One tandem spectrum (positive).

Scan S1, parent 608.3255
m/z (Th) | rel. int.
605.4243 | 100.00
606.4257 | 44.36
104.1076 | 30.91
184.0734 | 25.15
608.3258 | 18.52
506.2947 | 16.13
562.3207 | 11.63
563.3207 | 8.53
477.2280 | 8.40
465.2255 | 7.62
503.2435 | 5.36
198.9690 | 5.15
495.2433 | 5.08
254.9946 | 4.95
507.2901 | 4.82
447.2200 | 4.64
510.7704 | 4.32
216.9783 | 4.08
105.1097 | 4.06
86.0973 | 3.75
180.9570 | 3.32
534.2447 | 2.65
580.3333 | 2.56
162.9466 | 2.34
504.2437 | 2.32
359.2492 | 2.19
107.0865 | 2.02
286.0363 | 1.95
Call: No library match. No confident formula. Losses from the precursor: CH2O2 to 562.3207. Observed at 7.1 min.

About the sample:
Sample origin: Mus musculus
Acquired on: impact
Preparation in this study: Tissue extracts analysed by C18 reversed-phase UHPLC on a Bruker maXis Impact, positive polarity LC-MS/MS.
Material: cervix
Method: C18 RP-UHPLC positive maXis Impact
Treatment: GBS colonization
Tags: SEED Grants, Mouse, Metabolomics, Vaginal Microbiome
